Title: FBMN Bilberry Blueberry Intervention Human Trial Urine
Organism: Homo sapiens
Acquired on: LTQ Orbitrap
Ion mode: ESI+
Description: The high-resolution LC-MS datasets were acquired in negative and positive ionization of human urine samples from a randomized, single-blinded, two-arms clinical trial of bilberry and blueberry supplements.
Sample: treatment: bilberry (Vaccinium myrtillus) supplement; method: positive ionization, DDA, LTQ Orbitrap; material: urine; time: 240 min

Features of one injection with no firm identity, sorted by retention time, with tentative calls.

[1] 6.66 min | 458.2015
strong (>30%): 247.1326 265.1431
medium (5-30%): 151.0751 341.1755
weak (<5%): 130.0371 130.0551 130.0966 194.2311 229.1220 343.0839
C21H32NO10+; most likely C21H28O10 as [M+NH4]+. No structure assigned. This scan alone may not settle the call.
Peak formulas, by exact mass: m/z 265.1431 C15H21O4+ | m/z 247.1326 C15H19O3+ | m/z 151.0751 C9H11O2+

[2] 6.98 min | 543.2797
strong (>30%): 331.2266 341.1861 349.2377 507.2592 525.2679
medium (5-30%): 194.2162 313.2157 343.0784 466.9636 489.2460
C27H43O11+; most likely C27H42O11 as [M+H]+. No structure assigned.
Peak formulas, by exact mass: m/z 525.2679 C27H41O10+ | m/z 507.2592 C27H39O9+ | m/z 489.2460 C27H37O8+ | m/z 349.2377 C21H33O4+ | m/z 331.2266 C21H31O3+ | m/z 313.2157 C21H29O2+
Candidates for C27H42O11 [M+H]+, with the chance of each: Cortolone-3-glucuronide, CC12CC(OC3OC(C(=O)O)C(O)C(O)C3O)CCC1CCC1C2C(=O)CC2(C)C1CCC2(O)C(O)CO: 0.20 | CC12CCC(OC3OC(C(=O)O)C(O)C(O)C3O)CC1CCC1C2C(=O)CC2(C)C1CCC2(O)C(O)CO: 0.09 | something else: 0.71

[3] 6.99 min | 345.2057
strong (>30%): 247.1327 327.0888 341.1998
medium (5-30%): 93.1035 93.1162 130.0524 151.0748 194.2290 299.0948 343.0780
Best ion formula, uncertain: C21H29O4+. Much of the strong signal is not assigned to this ion.

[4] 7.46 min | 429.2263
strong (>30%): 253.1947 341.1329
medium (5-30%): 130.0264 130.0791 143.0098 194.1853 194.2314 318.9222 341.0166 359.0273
Best ion formula, uncertain: C25H33O6+. Much of the strong signal is not assigned to this ion.

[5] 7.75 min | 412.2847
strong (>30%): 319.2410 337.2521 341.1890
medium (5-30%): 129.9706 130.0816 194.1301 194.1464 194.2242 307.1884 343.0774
Best ion formula, uncertain: C26H38NO3+.
Peak formulas, by exact mass: m/z 337.2521 C24H33O+ | m/z 319.2410 C24H31+ | m/z 194.1301 C12H18O2+•

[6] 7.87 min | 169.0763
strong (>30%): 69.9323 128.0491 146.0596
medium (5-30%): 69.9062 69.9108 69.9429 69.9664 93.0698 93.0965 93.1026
No annotation.

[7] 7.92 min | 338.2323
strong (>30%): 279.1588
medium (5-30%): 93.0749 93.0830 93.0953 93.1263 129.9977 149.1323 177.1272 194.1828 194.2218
Best ion formula, uncertain: C19H32NO4+. This scan alone may not settle the call.
Peak formulas, by exact mass: m/z 279.1588 C16H23O4+ | m/z 177.1272 C12H17O+ | m/z 149.1323 C11H17+

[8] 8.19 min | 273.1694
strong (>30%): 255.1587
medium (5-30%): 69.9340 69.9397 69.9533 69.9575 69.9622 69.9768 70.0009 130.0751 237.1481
C14H25O5+; most likely C14H24O5 as [M+H]+. No structure assigned.
Peak formulas, by exact mass: m/z 255.1587 C14H23O4+ | m/z 237.1481 C14H21O3+
Candidates for C14H24O5 [M+H]+, with the chance of each: COC1OC2(C)CCC3CCCC(CCO)C31OO2: 0.29 | something else: 0.71

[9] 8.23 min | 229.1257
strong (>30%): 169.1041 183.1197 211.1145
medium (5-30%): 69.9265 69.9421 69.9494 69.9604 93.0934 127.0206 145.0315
Best ion formula, uncertain: C12H21O2S+.
Peak formulas, by exact mass: m/z 211.1145 C12H19OS+ | m/z 183.1197 C11H19S+ | m/z 169.1041 C10H17S+ | m/z 145.0315 C6H9O2S+ | m/z 127.0206 C6H7OS+
Candidates for C12H20O2S [M+H]+, with the chance of each: Menthone-8-thioacetate, (1S,4S)-, CC(=O)SC(C)(C)C1CCC(C)CC1=O: 0.09 | 5-(2-ethylbutyl)-4-hydroxy-3,5-dimethylthiophen-2-one, CCC(CC)CC1(C)SC(=O)C(C)=C1O: 0.05 | 5-hexyl-4-methoxy-5-methylthiophen-2-one, CCCCCCC1(C)SC(=O)C=C1OC: 0.04 | something else: 0.82

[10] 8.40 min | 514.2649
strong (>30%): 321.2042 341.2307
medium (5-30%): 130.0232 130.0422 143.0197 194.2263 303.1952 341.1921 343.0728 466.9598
Best ion formula, uncertain: C25H40NO10+.
Peak formulas, by exact mass: m/z 341.2307 C19H33O5+ | m/z 321.2042 C19H29O4+ | m/z 303.1952 C19H27O3+

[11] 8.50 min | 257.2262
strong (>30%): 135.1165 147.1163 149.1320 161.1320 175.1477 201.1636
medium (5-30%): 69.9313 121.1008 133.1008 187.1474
Best ion formula, uncertain: C19H29+.
Peak formulas, by exact mass: m/z 201.1636 C15H21+ | m/z 187.1474 C14H19+ | m/z 175.1477 C13H19+ | m/z 161.1320 C12H17+ | m/z 149.1320 C11H17+ | m/z 147.1163 C11H15+ | m/z 135.1165 C10H15+ | m/z 133.1008 C10H13+ | m/z 121.1008 C9H13+

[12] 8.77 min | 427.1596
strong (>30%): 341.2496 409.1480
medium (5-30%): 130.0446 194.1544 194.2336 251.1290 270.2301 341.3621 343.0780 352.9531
Losses from the precursor: H2O to 409.1480.

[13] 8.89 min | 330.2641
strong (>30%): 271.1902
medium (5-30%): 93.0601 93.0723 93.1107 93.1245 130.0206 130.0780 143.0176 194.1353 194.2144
Best ion formula, uncertain: C18H36NO4+.
Peak formulas, by exact mass: m/z 271.1902 C15H27O4+

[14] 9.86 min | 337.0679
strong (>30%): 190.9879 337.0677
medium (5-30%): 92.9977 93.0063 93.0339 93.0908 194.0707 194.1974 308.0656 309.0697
Best ion formula, uncertain: C17H14NaO6+.

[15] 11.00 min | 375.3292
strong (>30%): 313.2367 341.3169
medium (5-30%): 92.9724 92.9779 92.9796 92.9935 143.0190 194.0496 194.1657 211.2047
No annotation.
